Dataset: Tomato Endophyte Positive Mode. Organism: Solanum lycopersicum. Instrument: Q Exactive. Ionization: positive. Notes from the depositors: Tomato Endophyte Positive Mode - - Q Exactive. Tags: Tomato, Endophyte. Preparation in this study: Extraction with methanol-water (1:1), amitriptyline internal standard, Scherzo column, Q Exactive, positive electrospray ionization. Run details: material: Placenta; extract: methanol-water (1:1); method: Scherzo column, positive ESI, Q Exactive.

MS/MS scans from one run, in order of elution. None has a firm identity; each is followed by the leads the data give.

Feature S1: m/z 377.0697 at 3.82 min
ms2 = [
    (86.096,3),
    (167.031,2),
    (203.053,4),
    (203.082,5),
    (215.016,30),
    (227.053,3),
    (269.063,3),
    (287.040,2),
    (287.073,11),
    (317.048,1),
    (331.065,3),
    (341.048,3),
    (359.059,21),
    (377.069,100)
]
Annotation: Neutral losses: H2O to 359.059, 2 H2O to 341.048, C6H10O5 to 215.016. Fragments with one fitting formula: 86.096 C5H12N+.

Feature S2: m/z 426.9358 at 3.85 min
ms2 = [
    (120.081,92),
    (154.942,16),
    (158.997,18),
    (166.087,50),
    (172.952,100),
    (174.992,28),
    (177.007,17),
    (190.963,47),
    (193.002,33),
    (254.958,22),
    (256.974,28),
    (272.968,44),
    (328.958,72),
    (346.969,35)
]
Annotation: Reads as inorganic or metal-containing ion.

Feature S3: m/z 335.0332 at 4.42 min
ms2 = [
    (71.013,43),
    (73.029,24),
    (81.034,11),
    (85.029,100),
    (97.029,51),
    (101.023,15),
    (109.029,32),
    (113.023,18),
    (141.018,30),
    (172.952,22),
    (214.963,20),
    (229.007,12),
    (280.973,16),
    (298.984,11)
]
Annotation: Fragments with one fitting formula: 113.023 C5H5O3+, 109.029 C6H5O2+, 101.023 C4H5O3+, 97.029 C5H5O2+, 85.029 C4H5O2+, 81.034 C5H5O+, 73.029 C3H5O2+, 71.013 C3H3O2+.
